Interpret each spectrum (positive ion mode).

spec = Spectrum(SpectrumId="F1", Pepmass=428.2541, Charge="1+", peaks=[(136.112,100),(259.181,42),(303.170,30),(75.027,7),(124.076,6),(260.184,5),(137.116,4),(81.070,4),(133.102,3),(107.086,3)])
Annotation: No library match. Candidate ion formulas, none certain: C24H34N3O4+, score 0.57. Top candidate: [M+H]+ of C24H33N3O4. If C24H34N3O4+: peaks explained: 303.170 C17H23N2O3+, 259.181 C16H23N2O+, 136.112 C9H14N+, 124.076 C7H10NO+. It comes off at 4.6 min.

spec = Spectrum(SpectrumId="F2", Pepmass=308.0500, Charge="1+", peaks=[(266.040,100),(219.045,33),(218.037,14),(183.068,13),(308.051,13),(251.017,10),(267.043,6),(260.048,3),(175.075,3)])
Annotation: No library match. Candidate ion formulas, none certain: C15H15ClNO2S+, score 0.80. Top candidate: [M+H]+ of C15H14ClNO2S. If C15H15ClNO2S+: peaks explained: 266.040 C13H13ClNOS+, 218.037 C12H9ClNO+. Precursor loses C2H2O to 266.040. It comes off at 4.5 min.

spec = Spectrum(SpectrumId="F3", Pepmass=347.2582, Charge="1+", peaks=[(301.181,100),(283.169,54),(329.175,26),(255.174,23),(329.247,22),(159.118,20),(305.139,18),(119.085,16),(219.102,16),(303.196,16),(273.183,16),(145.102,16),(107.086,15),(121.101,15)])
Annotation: Tentative composition C22H35O3+. It comes off at 4.5 min.

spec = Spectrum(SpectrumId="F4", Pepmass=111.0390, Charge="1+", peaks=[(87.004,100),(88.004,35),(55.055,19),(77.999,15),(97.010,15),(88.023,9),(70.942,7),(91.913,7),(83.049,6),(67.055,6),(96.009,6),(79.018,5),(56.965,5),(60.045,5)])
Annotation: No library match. No confident formula. It comes off at 4.6 min.

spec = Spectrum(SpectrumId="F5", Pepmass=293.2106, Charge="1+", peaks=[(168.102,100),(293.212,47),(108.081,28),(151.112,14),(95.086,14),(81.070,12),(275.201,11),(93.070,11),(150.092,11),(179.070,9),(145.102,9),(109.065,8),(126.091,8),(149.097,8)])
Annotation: The ion is C18H29O3+. Much of the strong signal is not assigned to this ion. It comes off at 4.5 min.

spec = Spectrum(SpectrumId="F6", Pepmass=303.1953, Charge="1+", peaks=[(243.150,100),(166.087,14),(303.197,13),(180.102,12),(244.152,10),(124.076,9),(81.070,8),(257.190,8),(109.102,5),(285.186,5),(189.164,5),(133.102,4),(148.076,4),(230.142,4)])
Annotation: Tentative composition C19H27O3+. A better scan would help confirm this. Much of the strong signal is not assigned to this ion. It comes off at 4.5 min.

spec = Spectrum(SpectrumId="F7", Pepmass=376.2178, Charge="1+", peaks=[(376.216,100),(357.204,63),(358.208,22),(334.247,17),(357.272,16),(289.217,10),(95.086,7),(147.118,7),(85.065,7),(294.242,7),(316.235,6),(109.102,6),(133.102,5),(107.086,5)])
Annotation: The ion is C20H32NaO5+. What was isolated is the M+1 isotope of that ion. It comes off at 4.5 min.

spec = Spectrum(SpectrumId="F8", Pepmass=389.2689, Charge="1+", peaks=[(353.248,100,"C24H33O2+ (2 H2O lost)"),(371.259,97,"C24H35O3+ (H2O lost)"),(389.270,71,"C24H37O4+ precursor"),(335.237,32,"C24H31O+ (3 H2O lost)"),(159.117,20,"C12H15+"),(107.086,19,"C8H11+"),(95.086,17,"C7H11+"),(133.102,15,"C10H13+"),(157.101,14,"C12H13+"),(81.070,14,"C6H9+"),(145.101,13,"C11H13+"),(93.070,13,"C7H9+"),(135.117,12,"C10H15+"),(317.228,11,"C24H29+ (H8O4 lost)")])
Annotation: [M+H-2H2O]+ of C24H40O6; probably CC(CCC(=O)O)C1CCC2C3C(O)C(O)C4CC(O)CCC4(C)C3CC(O)C12C or a near isomer. Class: Steroids and steroid derivatives. It comes off at 4.5 min.
Structure candidates, most likely first: 3beta,7alpha,12alpha-Trihydroxychol-5-en-24-oic Acid, CC(CCC(=O)O)C1CCC2C3C(O)C=C4CC(O)CCC4(C)C3CC(O)C12C as [M+H-H2O]+ (0.11) | CC(CCC(=O)O)C1CCC2C3C(O)C(O)C4CC(O)CCC4(C)C3CC(O)C12C as [M+H-2H2O]+ (0.05) | CC(CCC(=O)O)C1CCC2C3C(=O)C(O)C4CC(O)CCC4(C)C3CCC12C as [M+H-H2O]+ (0.04) | none of these (0.80)

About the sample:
Organism or sample type: Rattus norvegicus
Mass spectrometer: Q Exactive
Preparation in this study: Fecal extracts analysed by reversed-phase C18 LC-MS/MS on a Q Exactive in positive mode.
Treatment: control diet
Material: feces
Setting: chronic disruption of rhythms
Data set: ONR Primary - Rat - fecal
